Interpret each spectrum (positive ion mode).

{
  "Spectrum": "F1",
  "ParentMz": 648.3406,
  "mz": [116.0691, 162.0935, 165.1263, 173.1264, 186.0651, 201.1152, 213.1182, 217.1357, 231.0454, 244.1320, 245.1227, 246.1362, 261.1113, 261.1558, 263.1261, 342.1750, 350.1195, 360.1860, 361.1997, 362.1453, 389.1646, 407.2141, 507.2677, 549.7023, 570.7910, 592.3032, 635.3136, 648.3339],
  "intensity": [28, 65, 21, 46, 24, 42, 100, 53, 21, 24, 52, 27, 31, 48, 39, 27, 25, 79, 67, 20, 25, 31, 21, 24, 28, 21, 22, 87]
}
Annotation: Ion C35H46N5O7+, likely [M+H]+ of C35H45N5O7; structure open. This scan alone may not settle the call. Confidence 0.70. tR 209 s.
Peaks:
116.0691 C5H10NO2+
165.1263 C11H17O+
186.0651 C10H8N3O+
213.1182 C5H17N4O5+
244.1320 C15H18NO2+
245.1227 C9H17N4O4+
246.1362 C12H16N5O+
342.1750 C14H24N5O5+
360.1860 C14H26N5O6+
592.3032 C33H42N3O7+ loss of C2H4N2
648.3339 C35H46N5O7+ precursor

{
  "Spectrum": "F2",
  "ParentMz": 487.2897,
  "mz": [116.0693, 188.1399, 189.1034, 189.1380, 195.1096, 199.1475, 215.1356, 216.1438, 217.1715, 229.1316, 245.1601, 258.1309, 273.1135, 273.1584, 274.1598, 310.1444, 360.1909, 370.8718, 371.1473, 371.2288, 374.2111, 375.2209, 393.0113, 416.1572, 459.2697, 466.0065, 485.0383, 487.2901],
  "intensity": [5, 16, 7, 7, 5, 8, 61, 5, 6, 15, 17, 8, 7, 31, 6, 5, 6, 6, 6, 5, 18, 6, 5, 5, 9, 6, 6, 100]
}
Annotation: Ion C26H39N4O5+, likely [M+H]+ of C26H38N4O5; structure open. This scan alone may not settle the call. Confidence 0.72. tR 224 s.
Peaks:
116.0693 C5H10NO2+
189.1034 C11H13N2O+
189.1380 C12H17N2+
199.1475 C15H19+
217.1715 C14H21N2+
229.1316 C14H17N2O+
245.1601 C10H21N4O3+
258.1309 C12H20NO5+
273.1135 C16H17O4+
273.1584 C16H21N2O2+
310.1444 C19H20NO3+
374.2111 C25H28NO2+
487.2901 C26H39N4O5+ precursor

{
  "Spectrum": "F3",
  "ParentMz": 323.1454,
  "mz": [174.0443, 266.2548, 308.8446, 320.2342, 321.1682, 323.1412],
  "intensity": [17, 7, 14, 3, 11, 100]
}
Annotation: Ion formula probably C15H24NaO6+. This scan alone may not settle the call. tR 295 s.

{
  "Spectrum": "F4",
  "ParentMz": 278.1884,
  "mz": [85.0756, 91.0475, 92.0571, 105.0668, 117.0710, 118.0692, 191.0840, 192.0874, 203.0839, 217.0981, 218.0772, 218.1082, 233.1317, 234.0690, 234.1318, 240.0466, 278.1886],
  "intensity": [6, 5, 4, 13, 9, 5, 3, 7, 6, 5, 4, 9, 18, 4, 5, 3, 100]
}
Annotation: Ion formula C20H24N+; adduct and structure open. tR 250 s.

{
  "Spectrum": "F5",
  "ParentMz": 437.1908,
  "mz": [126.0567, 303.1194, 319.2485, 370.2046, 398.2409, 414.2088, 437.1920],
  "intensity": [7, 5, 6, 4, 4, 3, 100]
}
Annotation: Ion formula probably C24H30NaO6+. This ion alone may not settle the call. tR 300 s.

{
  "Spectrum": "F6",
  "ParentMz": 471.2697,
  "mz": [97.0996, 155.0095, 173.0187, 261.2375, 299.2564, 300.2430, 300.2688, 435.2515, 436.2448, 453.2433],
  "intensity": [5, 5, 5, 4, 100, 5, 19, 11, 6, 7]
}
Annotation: Probably LPG 15:0, C21H43O9P, as [M+H]+. This scan alone may not settle the call. Confidence 0.72. tR 336 s.
Peaks:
97.0996 C7H13+
155.0095 C3H8O5P+
173.0187 C3H10O6P+
299.2564 C18H35O3+
435.2515 C21H40O7P+ loss of 2 H2O

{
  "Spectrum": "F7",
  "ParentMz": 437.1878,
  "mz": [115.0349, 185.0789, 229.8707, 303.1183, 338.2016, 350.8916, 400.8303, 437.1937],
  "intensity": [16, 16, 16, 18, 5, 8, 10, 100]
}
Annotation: Ion formula probably C24H30NaO6+. This ion alone may not settle the call. Confidence 0.77. tR 310 s.
Peaks:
115.0349 C3H8NaO3+
437.1937 C24H30NaO6+ precursor

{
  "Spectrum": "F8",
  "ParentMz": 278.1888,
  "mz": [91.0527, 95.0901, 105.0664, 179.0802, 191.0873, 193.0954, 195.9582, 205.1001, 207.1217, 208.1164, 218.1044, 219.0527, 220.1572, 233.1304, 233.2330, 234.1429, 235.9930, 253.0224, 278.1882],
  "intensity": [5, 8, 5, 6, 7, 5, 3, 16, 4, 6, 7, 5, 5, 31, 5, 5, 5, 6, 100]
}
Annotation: Ion formula C20H24N+; adduct and structure open. tR 252 s.

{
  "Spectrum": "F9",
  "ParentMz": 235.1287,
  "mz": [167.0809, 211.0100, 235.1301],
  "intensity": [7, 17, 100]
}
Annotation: Ion formula C12H20NaO3+; adduct and structure open. This ion alone may not settle the call. tR 294 s.

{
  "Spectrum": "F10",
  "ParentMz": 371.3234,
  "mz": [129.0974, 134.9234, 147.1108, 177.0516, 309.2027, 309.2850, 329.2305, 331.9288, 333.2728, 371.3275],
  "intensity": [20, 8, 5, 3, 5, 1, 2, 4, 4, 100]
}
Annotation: Ion formula probably C21H43N2O3+. This scan alone may not settle the call. tR 316 s.

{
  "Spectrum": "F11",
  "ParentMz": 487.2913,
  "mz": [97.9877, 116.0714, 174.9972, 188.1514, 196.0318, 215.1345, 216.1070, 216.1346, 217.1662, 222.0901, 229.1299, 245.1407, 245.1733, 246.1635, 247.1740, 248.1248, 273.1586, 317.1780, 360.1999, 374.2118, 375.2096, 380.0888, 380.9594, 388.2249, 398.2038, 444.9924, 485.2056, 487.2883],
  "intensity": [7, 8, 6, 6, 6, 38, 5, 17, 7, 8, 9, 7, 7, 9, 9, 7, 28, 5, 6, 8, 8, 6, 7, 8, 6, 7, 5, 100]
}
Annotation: Ion C26H39N4O5+, likely [M+H]+ of C26H38N4O5; structure open. This scan alone may not settle the call. Confidence 0.72. tR 226 s.
Peaks:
97.9877 C3NO3+
116.0714 C5H10NO2+
216.1346 C9H18N3O3+
217.1662 C9H21N4O2+
222.0901 C15H12NO+
229.1299 C9H17N4O3+
245.1407 C13H17N4O+
247.1740 C10H23N4O3+
273.1586 C16H21N2O2+
317.1780 C13H25N4O5+
374.2118 C25H28NO2+
375.2096 C24H27N2O2+
398.2038 C22H28N3O4+ loss of C4H11NO
487.2883 C26H39N4O5+ precursor

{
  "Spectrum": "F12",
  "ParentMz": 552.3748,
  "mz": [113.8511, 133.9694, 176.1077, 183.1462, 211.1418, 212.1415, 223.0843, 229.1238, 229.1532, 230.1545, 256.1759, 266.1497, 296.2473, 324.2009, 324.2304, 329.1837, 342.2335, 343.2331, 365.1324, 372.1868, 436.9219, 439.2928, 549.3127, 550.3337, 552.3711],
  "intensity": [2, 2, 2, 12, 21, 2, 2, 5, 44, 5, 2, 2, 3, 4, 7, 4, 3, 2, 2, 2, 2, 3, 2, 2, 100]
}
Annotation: Ion C28H50N5O6+, likely [M+H]+ of C28H49N5O6; structure open. Confidence 0.75. tR 213 s.
Chance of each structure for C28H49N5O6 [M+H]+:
0.15 CCC(C)C(N)C(=O)N1CCCC1C(=O)NC(C(=O)N1CCCC1C(=O)NC(C(=O)O)C(C)CC)C(C)CC (in silico)
0.07 CC(C)CC(N)C(=O)N1CCCC1C(=O)NC(CC(C)C)C(=O)N1CCCC1C(=O)NC(CC(C)C)C(=O)O
0.78 none of these
Peaks:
176.1077 C11H14NO+
212.1415 C15H18N+
229.1238 C15H17O2+
229.1532 C11H21N2O3+
256.1759 C11H22N5O2+
266.1497 C13H20N3O3+
324.2009 C15H26N5O3+
324.2304 C17H30N3O3+
329.1837 C14H25N4O5+
372.1868 C15H26N5O6+
552.3711 C28H50N5O6+ precursor

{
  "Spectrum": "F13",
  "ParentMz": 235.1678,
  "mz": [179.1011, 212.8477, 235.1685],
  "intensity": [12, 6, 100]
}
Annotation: Ion formula probably C15H23O2+. This scan alone may not settle the call. tR 355 s.

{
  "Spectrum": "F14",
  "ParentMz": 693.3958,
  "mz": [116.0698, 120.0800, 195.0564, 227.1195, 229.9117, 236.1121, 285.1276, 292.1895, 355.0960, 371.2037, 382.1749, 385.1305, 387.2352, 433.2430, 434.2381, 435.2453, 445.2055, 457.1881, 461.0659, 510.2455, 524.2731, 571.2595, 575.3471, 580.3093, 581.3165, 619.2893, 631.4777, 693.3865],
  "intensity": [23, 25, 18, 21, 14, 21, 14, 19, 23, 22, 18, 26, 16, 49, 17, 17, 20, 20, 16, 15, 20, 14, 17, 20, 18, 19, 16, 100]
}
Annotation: Ion C35H54N6NaO7+, likely [M+Na]+ of C35H54N6O7; structure open. This ion alone may not settle the call. Confidence 0.76. tR 215 s.
Peaks:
116.0698 C5H10NO2+
120.0800 C8H10N+
195.0564 C12H7N2O+
385.1305 C21H21O7+
457.1881 C22H30N2NaO7+
693.3865 C35H54N6NaO7+ precursor

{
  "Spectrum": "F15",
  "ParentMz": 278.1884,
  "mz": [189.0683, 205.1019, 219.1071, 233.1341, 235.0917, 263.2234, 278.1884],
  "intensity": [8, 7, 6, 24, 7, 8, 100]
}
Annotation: Ion formula probably C20H24N+. Confidence 0.71. tR 255 s.
Peaks:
205.1019 C16H13+ loss of C4H11N
233.1341 C18H17+ loss of C2H7N
278.1884 C20H24N+ precursor

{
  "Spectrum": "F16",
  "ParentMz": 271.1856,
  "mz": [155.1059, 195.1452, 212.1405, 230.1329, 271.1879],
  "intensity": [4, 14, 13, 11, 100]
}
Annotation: Ion formula C13H28NaO4+; adduct and structure open. This ion alone may not settle the call. tR 271 s.

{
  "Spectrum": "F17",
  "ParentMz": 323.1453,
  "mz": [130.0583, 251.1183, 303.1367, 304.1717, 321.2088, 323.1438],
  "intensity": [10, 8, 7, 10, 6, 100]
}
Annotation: Ion formula probably C15H24NaO6+. This scan alone may not settle the call. tR 294 s.

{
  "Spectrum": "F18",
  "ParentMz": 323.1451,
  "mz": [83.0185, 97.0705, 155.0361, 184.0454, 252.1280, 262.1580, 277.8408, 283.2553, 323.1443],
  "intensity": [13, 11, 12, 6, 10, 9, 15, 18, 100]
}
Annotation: Ion formula probably C15H24NaO6+. This scan alone may not settle the call. tR 302 s.

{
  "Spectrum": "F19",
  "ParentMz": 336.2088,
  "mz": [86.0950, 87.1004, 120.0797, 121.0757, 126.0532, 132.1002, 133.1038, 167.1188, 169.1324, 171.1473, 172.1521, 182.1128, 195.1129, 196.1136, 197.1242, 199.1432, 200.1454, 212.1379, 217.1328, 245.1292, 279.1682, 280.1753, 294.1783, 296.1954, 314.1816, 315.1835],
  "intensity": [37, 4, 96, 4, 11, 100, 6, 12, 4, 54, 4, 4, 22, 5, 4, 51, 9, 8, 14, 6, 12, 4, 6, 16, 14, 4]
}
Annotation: By mass alone: 167.1188 C9H15N2O+, 86.0950 C5H12N+. tR 213 s.

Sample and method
Source: Staphylococcus aureus
Mass spectrometer: maXis
Sample: extract: ethyl acetate/methanol 50/50, SPE Oasis HLB; clinical group: atopic dermatitis; material: bacterial isolate extract
Dataset: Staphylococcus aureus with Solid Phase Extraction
Tags: metabolomics, LC-MS
MassIVE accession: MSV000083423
